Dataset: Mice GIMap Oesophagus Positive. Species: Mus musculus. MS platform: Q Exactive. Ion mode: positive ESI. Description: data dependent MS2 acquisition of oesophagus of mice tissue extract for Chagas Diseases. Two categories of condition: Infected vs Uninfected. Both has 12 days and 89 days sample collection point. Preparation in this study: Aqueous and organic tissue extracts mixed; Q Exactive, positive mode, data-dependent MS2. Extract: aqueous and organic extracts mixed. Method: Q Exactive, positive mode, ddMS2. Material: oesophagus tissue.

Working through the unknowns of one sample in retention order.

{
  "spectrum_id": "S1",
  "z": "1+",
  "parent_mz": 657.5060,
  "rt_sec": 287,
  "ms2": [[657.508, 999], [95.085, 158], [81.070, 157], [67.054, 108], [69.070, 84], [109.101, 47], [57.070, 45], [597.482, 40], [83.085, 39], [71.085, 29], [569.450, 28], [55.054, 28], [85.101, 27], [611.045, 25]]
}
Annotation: Fragments with one fitting formula: 95.085 C7H11+, 81.070 C6H9+, 67.054 C5H7+. Candidate ion formulas, none certain: C36H69N2O8+ (86% of fragment height). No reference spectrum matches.

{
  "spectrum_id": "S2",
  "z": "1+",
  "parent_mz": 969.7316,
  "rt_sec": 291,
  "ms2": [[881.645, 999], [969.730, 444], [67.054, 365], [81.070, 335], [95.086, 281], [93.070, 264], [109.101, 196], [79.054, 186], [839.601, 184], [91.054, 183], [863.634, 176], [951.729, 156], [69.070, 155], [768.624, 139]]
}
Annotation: Fragments with one fitting formula: 95.086 C7H11+, 81.070 C6H9+, 67.054 C5H7+. Formula: undetermined. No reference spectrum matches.

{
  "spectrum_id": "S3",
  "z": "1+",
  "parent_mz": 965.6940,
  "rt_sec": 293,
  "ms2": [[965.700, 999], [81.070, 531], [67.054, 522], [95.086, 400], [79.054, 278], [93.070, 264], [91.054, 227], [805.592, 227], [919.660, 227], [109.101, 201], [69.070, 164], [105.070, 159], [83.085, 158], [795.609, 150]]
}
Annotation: Best ion formula, uncertain: C59H99KNaO6+. Another ion of the same compound would help confirm this. (p = 0.52)

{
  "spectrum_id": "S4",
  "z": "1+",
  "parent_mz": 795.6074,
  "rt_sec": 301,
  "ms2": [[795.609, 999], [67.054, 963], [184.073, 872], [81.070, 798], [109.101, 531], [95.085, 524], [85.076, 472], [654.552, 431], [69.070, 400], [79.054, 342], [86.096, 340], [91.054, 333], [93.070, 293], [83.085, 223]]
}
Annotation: Fragments with one fitting formula: 109.101 C8H13+, 81.070 C6H9+, 67.054 C5H7+. Formula: undetermined. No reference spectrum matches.

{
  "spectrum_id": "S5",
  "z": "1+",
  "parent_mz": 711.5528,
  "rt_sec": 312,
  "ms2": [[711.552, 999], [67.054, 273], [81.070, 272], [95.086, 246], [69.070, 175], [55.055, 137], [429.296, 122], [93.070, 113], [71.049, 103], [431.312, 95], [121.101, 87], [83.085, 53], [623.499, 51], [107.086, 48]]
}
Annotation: Peaks explained: 81.070 C6H9+, 67.054 C5H7+. Ion C43H76NaO6+, likely [M+Na]+ of C43H76O6; structure open. Class: Glycerolipids. (p = 0.87)

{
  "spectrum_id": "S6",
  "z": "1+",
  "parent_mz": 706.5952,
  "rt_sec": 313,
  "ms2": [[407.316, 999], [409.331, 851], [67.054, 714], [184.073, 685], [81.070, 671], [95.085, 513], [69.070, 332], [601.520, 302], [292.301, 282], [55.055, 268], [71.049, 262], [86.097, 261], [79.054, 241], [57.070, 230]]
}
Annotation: Fragments with one fitting formula: 95.085 C7H11+, 81.070 C6H9+, 67.054 C5H7+. Candidate ion formulas, none certain: C43H80NO6+ (93% of fragment height). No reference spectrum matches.

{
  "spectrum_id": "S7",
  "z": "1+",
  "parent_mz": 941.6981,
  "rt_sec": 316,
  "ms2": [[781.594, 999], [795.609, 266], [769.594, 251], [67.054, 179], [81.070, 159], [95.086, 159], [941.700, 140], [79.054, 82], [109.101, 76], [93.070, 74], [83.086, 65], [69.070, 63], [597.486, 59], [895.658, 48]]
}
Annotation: Fragments with one fitting formula: 95.086 C7H11+, 81.070 C6H9+, 67.054 C5H7+. Formula: undetermined. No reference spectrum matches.

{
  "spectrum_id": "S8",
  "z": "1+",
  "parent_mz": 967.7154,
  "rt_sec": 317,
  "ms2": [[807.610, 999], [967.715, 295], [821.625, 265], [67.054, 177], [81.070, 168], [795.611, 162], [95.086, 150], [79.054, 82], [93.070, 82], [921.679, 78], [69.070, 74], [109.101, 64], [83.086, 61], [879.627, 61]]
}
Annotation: Fragments with one fitting formula: 95.086 C7H11+, 81.070 C6H9+, 67.054 C5H7+. Formula: undetermined. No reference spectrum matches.

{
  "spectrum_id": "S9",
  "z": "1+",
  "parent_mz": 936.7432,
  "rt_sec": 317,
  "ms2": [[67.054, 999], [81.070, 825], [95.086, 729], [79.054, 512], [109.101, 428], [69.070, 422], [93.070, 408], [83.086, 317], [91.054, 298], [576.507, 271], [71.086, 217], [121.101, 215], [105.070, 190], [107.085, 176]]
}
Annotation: Fragments with one fitting formula: 95.086 C7H11+, 81.070 C6H9+, 67.054 C5H7+. Formula: undetermined. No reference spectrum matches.

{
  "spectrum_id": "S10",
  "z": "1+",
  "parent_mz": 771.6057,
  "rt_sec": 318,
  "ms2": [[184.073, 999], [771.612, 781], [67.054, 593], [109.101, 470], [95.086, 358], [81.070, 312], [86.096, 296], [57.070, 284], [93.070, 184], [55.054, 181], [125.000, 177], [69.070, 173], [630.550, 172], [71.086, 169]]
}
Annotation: Fragments with one fitting formula: 109.101 C8H13+, 95.086 C7H11+, 67.054 C5H7+. Formula: undetermined. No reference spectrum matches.

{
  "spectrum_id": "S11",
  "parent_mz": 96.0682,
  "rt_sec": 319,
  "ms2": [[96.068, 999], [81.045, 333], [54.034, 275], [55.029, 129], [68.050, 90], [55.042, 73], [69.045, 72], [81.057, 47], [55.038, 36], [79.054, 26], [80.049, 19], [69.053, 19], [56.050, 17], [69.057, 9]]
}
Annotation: Fragments with one fitting formula: 81.045 C4H5N2+, 55.029 C2H3N2+, 54.034 C3H4N+. Formula: undetermined. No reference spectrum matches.

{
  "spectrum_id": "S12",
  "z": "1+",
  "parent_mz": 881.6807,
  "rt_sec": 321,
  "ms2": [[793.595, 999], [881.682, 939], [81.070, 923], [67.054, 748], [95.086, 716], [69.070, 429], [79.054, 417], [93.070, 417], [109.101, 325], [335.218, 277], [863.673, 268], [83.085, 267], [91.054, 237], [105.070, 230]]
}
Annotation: Losses from the precursor: H2O to 863.673. Fragments with one fitting formula: 95.086 C7H11+, 81.070 C6H9+, 67.054 C5H7+. Formula: undetermined. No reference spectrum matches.

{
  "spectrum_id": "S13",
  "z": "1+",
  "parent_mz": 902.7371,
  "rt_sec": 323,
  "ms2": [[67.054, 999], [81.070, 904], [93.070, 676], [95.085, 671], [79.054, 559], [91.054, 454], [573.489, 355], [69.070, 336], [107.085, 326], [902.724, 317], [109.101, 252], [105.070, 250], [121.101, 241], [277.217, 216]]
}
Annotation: Fragments with one fitting formula: 93.070 C7H9+, 81.070 C6H9+, 67.054 C5H7+. Formula: undetermined. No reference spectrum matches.

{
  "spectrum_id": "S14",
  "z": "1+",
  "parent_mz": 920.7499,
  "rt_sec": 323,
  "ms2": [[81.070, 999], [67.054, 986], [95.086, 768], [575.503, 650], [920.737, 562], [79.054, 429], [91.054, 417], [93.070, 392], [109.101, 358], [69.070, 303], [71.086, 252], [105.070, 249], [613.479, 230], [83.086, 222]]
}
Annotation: Fragments with one fitting formula: 95.086 C7H11+, 81.070 C6H9+, 67.054 C5H7+. Formula: undetermined. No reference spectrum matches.

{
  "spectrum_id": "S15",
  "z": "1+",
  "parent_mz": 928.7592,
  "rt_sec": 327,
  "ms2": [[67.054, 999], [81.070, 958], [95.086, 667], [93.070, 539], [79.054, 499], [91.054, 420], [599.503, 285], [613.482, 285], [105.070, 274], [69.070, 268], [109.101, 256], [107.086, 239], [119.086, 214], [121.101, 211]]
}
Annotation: Peaks explained: 95.086 C7H11+, 93.070 C7H9+, 91.054 C7H7+, 81.070 C6H9+, 79.054 C6H7+, 67.054 C5H7+. Best ion formula, uncertain: C57H102NO8+.

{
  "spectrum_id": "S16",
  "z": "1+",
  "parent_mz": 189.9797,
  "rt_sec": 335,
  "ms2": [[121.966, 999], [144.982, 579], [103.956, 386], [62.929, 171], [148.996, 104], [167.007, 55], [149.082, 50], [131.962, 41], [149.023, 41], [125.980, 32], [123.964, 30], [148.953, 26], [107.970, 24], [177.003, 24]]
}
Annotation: Reads as inorganic or metal-containing ion. (p = 0.80)

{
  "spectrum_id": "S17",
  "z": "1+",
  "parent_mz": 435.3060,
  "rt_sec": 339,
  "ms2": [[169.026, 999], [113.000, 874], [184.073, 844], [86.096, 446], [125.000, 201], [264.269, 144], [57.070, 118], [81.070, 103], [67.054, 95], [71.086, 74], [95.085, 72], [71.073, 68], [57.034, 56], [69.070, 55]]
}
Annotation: Fragments with one fitting formula: 86.096 C5H12N+, 81.070 C6H9+, 57.070 C4H9+. Formula: undetermined. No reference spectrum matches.

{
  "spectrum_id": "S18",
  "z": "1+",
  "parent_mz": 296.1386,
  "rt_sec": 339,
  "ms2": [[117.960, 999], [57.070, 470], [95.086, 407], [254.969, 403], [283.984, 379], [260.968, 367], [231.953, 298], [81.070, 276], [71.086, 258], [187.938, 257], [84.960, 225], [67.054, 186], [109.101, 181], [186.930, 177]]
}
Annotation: Fragments with one fitting formula: 95.086 C7H11+, 81.070 C6H9+, 57.070 C4H9+. Formula: undetermined. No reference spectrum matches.

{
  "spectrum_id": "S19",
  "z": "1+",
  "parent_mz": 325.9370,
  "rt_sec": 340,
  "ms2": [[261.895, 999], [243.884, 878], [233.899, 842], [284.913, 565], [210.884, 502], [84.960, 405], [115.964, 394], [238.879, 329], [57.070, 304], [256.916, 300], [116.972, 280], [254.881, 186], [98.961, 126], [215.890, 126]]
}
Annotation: Reads as inorganic or metal-containing ion. (p = 0.80)

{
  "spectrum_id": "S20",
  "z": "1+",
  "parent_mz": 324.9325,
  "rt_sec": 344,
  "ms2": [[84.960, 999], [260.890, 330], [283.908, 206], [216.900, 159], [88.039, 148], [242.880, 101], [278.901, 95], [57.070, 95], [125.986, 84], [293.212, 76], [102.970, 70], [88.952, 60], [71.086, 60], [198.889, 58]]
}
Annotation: Reads as inorganic or metal-containing ion. (p = 0.80)

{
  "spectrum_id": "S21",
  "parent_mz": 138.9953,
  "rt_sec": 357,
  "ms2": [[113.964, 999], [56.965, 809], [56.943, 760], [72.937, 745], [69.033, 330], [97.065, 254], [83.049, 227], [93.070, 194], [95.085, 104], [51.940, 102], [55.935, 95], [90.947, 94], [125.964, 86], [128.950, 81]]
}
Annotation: Reads as inorganic or metal-containing ion. (p = 0.80)

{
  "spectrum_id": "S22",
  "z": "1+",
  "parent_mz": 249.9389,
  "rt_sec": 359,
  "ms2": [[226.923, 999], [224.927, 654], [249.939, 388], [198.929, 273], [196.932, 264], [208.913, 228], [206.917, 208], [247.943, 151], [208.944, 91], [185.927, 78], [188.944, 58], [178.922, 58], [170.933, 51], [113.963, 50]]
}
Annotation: Reads as inorganic or metal-containing ion. (p = 0.80)

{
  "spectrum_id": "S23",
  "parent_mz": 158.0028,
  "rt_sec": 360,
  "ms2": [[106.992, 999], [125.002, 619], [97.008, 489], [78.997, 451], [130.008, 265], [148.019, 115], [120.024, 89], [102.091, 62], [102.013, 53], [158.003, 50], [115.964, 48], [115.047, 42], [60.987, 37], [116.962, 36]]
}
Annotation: Losses from the precursor: CO to 130.008. Formula: undetermined. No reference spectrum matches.

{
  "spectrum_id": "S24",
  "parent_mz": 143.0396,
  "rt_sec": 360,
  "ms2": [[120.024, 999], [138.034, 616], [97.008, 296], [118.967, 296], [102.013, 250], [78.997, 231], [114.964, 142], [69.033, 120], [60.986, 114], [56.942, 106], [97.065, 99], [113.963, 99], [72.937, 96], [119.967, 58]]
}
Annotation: Fragments with one fitting formula: 97.065 C6H9O+, 69.033 C4H5O+. Formula: undetermined. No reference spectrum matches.

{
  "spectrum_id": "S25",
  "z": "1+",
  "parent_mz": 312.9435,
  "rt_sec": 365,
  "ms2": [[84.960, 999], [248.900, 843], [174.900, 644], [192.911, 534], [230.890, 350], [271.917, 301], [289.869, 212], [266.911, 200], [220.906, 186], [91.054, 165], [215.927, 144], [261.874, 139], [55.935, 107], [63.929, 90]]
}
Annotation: Reads as inorganic or metal-containing ion. (p = 0.80)

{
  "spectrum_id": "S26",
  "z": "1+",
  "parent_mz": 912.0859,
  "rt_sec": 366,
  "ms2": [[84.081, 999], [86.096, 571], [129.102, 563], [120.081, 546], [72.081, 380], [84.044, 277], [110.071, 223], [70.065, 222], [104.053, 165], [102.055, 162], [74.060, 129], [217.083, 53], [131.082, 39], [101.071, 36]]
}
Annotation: Fragments with one fitting formula: 129.102 C6H13N2O+, 86.096 C5H12N+, 84.081 C5H10N+. Formula: undetermined. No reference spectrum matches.

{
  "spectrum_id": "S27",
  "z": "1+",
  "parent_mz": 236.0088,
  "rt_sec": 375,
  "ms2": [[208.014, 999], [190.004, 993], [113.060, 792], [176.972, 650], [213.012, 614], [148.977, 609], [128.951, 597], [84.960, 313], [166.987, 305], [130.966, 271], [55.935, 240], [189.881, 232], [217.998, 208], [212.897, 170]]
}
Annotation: Reads as inorganic or metal-containing ion. (p = 0.80)

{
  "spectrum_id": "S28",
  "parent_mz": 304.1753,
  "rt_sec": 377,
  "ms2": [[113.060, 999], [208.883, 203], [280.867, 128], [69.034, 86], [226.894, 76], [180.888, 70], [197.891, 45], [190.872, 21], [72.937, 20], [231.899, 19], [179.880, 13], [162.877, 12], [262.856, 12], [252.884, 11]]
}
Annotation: [M+NH4]+ of C14H22O6, probably C=C(C)C(=O)OCCOCCOCCOC(=O)C(=C)C. (p = 0.74).
Possible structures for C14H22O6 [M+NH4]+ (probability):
C=C(C)C(=O)OCCOCCOCCOC(=O)C(=C)C (74%)
none of these (26%)

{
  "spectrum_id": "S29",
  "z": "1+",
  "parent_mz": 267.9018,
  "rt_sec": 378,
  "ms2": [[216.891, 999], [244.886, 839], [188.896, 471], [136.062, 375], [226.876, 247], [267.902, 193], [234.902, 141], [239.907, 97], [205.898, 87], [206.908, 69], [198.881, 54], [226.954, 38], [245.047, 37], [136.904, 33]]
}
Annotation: Reads as inorganic or metal-containing ion. (p = 0.80)
